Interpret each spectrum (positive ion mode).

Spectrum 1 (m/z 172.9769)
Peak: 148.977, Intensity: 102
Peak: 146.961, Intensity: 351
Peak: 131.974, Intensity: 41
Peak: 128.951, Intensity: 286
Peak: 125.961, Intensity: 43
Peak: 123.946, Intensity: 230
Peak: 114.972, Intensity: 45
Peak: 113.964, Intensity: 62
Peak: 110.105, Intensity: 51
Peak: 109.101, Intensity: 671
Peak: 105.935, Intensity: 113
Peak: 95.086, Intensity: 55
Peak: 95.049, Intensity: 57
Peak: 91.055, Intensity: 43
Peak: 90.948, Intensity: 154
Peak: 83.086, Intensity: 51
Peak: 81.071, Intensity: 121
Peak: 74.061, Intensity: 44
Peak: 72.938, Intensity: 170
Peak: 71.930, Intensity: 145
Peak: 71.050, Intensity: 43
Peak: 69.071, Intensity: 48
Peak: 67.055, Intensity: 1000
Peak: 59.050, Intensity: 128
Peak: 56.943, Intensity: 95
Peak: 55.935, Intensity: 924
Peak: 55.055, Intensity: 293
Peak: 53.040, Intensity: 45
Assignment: Reads as iron adduct ion (FeC4H7NO3+). Eluted at 1.0 min.

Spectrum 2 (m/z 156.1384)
Peak: 156.139, Intensity: 161 [C9H18NO+ (precursor)]
Peak: 86.097, Intensity: 38
Peak: 83.086, Intensity: 72 [C6H11+ (loss of C3H7NO)]
Peak: 83.050, Intensity: 47 [C5H7O+ (loss of C4H11N)]
Peak: 74.097, Intensity: 38
Peak: 72.081, Intensity: 60 [C4H10N+ (loss of C5H8O)]
Peak: 69.071, Intensity: 146 [C5H9+ (loss of C4H9NO)]
Peak: 59.069, Intensity: 37
Peak: 58.066, Intensity: 1000 [C3H8N+ (loss of C6H10O)]
Peak: 55.055, Intensity: 134 [C4H7+ (loss of C5H11NO)]
Assignment: [M+H]+ of C9H17NO, probably Triacetonamine, CC1(C)CC(=O)CC(C)(C)N1. Eluted at 0.8 min.
Possible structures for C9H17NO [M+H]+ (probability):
- Triacetonamine, CC1(C)CC(=O)CC(C)(C)N1 83%
- something else 17%

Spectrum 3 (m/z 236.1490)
Peak: 236.149, Intensity: 1000 [C10H22NO5+ (precursor)]
Peak: 196.170, Intensity: 106
Peak: 95.086, Intensity: 11 [C7H11+ (loss of C3H11NO5)]
Peak: 87.045, Intensity: 21 [C4H7O2+ (loss of C6H15NO3)]
Peak: 81.071, Intensity: 6
Peak: 75.045, Intensity: 30 [C3H7O2+ (loss of C7H15NO3)]
Peak: 60.082, Intensity: 43 [C3H10N+ (loss of C7H12O5)]
Peak: 59.074, Intensity: 77
Peak: 58.066, Intensity: 193 [C3H8N+ (loss of C7H14O5)]
Peak: 57.034, Intensity: 96 [C3H5O+ (loss of C7H17NO4)]
Assignment: Best ion formula, uncertain: C10H22NO5+. Eluted at 0.8 min.
Possible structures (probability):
- C[N+](C)(C)C(CCOCC(O)CO)C(=O)[O-] as [M+H]+ 6%
- C[N+](C)(C)CC(O)CC(=O)OCC(O)CO as [M]+ (in silico) 5%
- something else 89%

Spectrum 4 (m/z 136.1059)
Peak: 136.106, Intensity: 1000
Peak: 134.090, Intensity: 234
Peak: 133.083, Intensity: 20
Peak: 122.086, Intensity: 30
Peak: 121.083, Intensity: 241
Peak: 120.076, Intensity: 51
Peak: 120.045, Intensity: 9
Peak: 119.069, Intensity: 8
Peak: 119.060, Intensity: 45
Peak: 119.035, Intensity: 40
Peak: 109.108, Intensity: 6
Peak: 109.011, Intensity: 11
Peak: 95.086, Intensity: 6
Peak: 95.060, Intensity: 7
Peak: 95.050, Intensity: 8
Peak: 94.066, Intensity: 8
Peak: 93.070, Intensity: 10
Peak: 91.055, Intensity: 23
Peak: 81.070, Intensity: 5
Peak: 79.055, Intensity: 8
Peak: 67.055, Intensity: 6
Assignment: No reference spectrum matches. Formula: undetermined. Eluted at 0.8 min.

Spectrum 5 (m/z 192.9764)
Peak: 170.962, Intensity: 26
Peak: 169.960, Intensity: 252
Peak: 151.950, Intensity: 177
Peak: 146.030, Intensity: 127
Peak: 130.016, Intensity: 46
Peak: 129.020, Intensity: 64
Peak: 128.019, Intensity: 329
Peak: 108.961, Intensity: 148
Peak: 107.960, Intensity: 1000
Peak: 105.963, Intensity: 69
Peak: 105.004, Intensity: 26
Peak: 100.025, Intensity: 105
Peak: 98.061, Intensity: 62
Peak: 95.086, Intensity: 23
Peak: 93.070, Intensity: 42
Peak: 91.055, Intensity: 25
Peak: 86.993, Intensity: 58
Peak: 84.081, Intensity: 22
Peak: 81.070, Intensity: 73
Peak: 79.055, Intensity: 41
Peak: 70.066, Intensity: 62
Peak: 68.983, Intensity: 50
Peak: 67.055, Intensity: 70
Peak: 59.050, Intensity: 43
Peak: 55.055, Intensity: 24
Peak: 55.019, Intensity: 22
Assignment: Reads as calcium adduct ion (CaC3H4N3O3Na+). This scan alone may not settle the call. Eluted at 0.9 min.

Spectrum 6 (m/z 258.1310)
Peak: 258.131, Intensity: 748 [C10H21NNaO5+ (precursor)]
Peak: 218.151, Intensity: 57
Peak: 172.066, Intensity: 57
Peak: 171.063, Intensity: 1000 [C6H12NaO4+ (loss of C4H9NO)]
Peak: 156.071, Intensity: 28
Peak: 155.068, Intensity: 380 [C6H12NaO3+ (loss of C4H9NO2)]
Peak: 125.000, Intensity: 23
Peak: 104.107, Intensity: 173 [C5H14NO+ (loss of C5H7NaO4)]
Peak: 86.097, Intensity: 29
Assignment: Best ion formula, uncertain: C10H21NNaO5+. This ion alone may not settle the call. Eluted at 0.8 min.

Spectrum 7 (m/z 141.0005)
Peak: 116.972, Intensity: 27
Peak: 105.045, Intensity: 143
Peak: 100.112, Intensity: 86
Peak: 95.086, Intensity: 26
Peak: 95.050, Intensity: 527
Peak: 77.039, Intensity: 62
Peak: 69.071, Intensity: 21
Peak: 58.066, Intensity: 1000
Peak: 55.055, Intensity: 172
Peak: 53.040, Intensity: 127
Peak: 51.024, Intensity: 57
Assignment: Best ion formula, uncertain: C6H5O2S+. This ion alone may not settle the call. Much of the strong signal is not assigned to this ion. Eluted at 1.0 min.

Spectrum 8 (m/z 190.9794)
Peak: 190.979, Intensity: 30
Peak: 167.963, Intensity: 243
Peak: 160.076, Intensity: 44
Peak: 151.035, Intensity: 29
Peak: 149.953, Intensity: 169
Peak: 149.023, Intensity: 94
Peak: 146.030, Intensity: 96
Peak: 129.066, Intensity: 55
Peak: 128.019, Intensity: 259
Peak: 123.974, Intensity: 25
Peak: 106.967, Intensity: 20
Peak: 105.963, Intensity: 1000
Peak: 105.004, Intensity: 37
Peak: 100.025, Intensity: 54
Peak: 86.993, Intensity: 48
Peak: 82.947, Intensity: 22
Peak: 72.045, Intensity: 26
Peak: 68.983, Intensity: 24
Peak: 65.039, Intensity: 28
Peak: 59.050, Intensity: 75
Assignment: Reads as inorganic or metal-containing ion. Eluted at 0.9 min.

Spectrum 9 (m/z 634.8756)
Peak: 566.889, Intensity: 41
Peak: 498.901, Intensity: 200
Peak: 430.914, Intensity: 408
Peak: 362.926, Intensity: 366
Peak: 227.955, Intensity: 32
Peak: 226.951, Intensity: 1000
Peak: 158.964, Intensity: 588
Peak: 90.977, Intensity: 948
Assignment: Reads as inorganic or metal-containing ion. Eluted at 0.7 min.

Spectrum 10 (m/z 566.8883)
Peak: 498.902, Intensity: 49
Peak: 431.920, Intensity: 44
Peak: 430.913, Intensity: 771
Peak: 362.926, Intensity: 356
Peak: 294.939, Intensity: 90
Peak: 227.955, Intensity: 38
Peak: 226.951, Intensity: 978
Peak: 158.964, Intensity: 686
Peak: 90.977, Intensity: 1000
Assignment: Reads as inorganic or metal-containing ion. Eluted at 0.7 min.

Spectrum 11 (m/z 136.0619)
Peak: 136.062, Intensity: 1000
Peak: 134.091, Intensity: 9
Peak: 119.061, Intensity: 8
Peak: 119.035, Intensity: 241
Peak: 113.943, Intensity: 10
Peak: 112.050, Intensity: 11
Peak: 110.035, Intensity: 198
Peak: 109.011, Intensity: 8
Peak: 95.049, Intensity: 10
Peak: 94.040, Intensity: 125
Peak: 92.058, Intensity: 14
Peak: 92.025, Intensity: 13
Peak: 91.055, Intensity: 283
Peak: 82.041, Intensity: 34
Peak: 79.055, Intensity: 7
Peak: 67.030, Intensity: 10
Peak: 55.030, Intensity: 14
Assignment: The ion is C5H6N5+. Eluted at 0.9 min.

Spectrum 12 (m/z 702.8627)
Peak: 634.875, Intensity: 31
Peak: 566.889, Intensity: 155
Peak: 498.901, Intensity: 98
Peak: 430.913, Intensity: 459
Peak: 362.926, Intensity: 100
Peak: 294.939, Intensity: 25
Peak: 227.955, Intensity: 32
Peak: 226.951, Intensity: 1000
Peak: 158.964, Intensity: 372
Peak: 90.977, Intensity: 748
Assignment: Reads as salt cluster ion (C10H10O20Na11+). Eluted at 0.7 min.

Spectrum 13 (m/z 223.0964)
Peak: 200.973, Intensity: 24
Peak: 178.058, Intensity: 20
Peak: 177.055, Intensity: 235 [C10H9O3+ (loss of C2H6O)]
Peak: 165.054, Intensity: 96 [C9H9O3+ (loss of C3H6O)]
Peak: 159.969, Intensity: 118
Peak: 150.027, Intensity: 65
Peak: 149.023, Intensity: 1000 [C8H5O3+ (loss of C4H10O)]
Peak: 141.959, Intensity: 48
Peak: 131.975, Intensity: 44
Peak: 121.065, Intensity: 39
Peak: 121.029, Intensity: 99 [C7H5O2+ (loss of C5H10O2)]
Peak: 119.049, Intensity: 21
Peak: 113.964, Intensity: 51
Peak: 95.086, Intensity: 20
Peak: 95.049, Intensity: 56 [C6H7O+ (loss of C6H8O3)]
Peak: 93.070, Intensity: 132 [C7H9+ (loss of C5H6O4)]
Peak: 91.055, Intensity: 118 [C7H7+ (loss of C5H8O4)]
Peak: 81.070, Intensity: 25
Peak: 79.055, Intensity: 54 [C6H7+ (loss of C6H8O4)]
Peak: 72.938, Intensity: 20
Peak: 69.046, Intensity: 54
Peak: 67.055, Intensity: 55 [C5H7+ (loss of C7H8O4)]
Peak: 65.039, Intensity: 70 [C5H5+ (loss of C7H10O4)]
Peak: 60.082, Intensity: 25
Peak: 58.066, Intensity: 100
Peak: 56.943, Intensity: 24
Peak: 55.055, Intensity: 36
Peak: 53.039, Intensity: 23
Assignment: [M+H]+ of C12H14O4; a weak lead is Diethyl phthalate, CCOC(=O)c1ccccc1C(=O)OCC or something close to it. Likely class: Benzene and substituted derivatives. Eluted at 1.0 min.
Possible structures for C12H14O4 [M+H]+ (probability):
- Diethyl phthalate, CCOC(=O)c1ccccc1C(=O)OCC 35%
- something else 65%

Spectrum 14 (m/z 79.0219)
Peak: 79.022, Intensity: 1000 [C2H7OS+ (precursor)]
Peak: 63.999, Intensity: 844
Peak: 62.991, Intensity: 21
Peak: 62.019, Intensity: 64
Peak: 61.011, Intensity: 264 [C2H5S+ (loss of H2O)]
Assignment: Best ion formula, uncertain: C2H7OS+. Eluted at 1.0 min.
Possible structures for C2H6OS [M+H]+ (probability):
- Dimethyl sulfoxide, C[S+](C)[O-] 31%
- 2-Mercaptoethanol, OCCS 4%
- something else 65%

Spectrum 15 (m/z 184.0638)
Peak: 184.064, Intensity: 550 [C5H14NO4S+ (precursor)]
Peak: 128.082, Intensity: 43
Peak: 113.964, Intensity: 53
Peak: 105.111, Intensity: 60
Peak: 104.107, Intensity: 1000 [C5H14NO+ choline]
Peak: 92.027, Intensity: 22
Peak: 86.097, Intensity: 39
Peak: 84.960, Intensity: 80
Peak: 72.938, Intensity: 27
Peak: 60.082, Intensity: 195 [C3H10N+ protonated trimethylamine]
Peak: 58.066, Intensity: 41 [C3H8N+ dimethyliminium]
Peak: 56.943, Intensity: 37
Assignment: [M+H]+ of C5H13NO4S, probably choline sulfate, C[N+](C)(C)CCOS(=O)(=O)[O-]. Eluted at 0.8 min.
Possible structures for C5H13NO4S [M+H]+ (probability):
- choline sulfate, C[N+](C)(C)CCOS(=O)(=O)[O-] 81%
- something else 19%

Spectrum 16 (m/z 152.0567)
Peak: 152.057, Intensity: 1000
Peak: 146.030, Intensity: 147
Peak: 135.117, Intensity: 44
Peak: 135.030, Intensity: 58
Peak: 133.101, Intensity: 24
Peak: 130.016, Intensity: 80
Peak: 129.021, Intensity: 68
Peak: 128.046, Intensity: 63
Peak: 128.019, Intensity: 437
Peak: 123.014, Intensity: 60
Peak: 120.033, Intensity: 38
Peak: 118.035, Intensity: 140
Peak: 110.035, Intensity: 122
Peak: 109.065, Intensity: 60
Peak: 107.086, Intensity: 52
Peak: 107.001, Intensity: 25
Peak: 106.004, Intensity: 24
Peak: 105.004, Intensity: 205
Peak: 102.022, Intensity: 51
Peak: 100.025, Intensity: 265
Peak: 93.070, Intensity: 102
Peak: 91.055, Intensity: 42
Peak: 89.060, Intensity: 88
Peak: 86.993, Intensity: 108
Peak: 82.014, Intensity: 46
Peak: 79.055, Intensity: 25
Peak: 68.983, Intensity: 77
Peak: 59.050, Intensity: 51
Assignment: The ion is C5H6N5O+. This scan alone may not settle the call. Eluted at 1.0 min.

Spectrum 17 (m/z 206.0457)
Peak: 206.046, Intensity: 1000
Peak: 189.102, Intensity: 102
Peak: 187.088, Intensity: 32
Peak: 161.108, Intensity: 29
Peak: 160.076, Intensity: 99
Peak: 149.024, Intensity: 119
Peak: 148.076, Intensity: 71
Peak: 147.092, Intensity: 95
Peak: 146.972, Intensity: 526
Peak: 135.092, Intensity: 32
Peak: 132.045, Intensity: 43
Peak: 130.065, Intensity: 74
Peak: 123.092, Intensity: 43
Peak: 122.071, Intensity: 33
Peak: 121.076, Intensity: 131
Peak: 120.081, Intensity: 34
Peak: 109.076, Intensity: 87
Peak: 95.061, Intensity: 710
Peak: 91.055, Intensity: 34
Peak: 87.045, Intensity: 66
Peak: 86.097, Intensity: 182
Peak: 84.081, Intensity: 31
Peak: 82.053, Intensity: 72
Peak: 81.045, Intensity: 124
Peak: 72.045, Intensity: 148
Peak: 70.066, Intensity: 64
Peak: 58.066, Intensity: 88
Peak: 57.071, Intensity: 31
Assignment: The ion is C5H13NNaO4S+. This scan alone may not settle the call. Eluted at 0.8 min.

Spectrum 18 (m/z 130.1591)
Peak: 130.159, Intensity: 1000 [C8H20N+ (precursor)]
Peak: 113.072, Intensity: 25
Peak: 113.024, Intensity: 28
Peak: 112.076, Intensity: 38
Peak: 111.056, Intensity: 25
Peak: 97.008, Intensity: 180
Peak: 88.953, Intensity: 22
Peak: 88.076, Intensity: 25
Peak: 86.097, Intensity: 28 [C5H12N+ (loss of C3H8)]
Peak: 85.102, Intensity: 245 [C6H13+ (loss of C2H7N)]
Peak: 85.065, Intensity: 26
Peak: 84.081, Intensity: 78
Peak: 78.998, Intensity: 24
Peak: 74.097, Intensity: 124 [C4H12N+ (loss of C4H8)]
Peak: 73.066, Intensity: 33
Peak: 72.081, Intensity: 45 [C4H10N+ (loss of C4H10)]
Peak: 72.045, Intensity: 30
Peak: 71.061, Intensity: 22
Peak: 71.050, Intensity: 42
Peak: 70.066, Intensity: 110
Peak: 69.070, Intensity: 42 [C5H9+ (loss of C3H11N)]
Peak: 67.055, Intensity: 41
Peak: 60.056, Intensity: 94
Peak: 58.066, Intensity: 120 [C3H8N+ (loss of C5H12)]
Peak: 57.071, Intensity: 379 [C4H9+ (loss of C4H11N)]
Peak: 55.935, Intensity: 104
Peak: 55.055, Intensity: 30 [C4H7+ (loss of C4H13N)]
Peak: 53.003, Intensity: 81
Assignment: Best ion formula, uncertain: C8H20N+. Eluted at 1.0 min.

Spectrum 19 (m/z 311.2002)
Peak: 311.200, Intensity: 1000 [C21H27O2+ (precursor)]
Peak: 293.190, Intensity: 134 [C21H25O+ (loss of H2O)]
Peak: 241.122, Intensity: 114 [C16H17O2+ (loss of C5H10)]
Peak: 223.111, Intensity: 477 [C16H15O+ (loss of C5H12O)]
Peak: 129.000, Intensity: 50
Peak: 71.086, Intensity: 63 [C5H11+]
Peak: 55.060, Intensity: 48
Assignment: [M+H]+ of C21H26O2; probably Cannabinol, CCCCCc1cc(O)c2c(c1)OC(C)(C)c1ccc(C)cc1-2 or a near isomer. Eluted at 0.9 min.
Possible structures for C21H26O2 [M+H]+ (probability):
- Cannabinol, CCCCCc1cc(O)c2c(c1)OC(C)(C)c1ccc(C)cc1-2 39%
- Cannabinodiol, C=C(C)c1ccc(C)cc1-c1c(O)cc(CCCCC)cc1O 5%
- something else 56%

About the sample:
Species named by the depositors: Water
Study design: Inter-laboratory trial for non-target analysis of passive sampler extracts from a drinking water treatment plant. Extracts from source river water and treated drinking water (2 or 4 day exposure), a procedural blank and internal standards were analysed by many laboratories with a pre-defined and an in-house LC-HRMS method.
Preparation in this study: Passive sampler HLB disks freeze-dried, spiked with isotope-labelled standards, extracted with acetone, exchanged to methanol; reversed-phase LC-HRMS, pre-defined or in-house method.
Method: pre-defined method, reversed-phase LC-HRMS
Material: river water passive sampler extract
MassIVE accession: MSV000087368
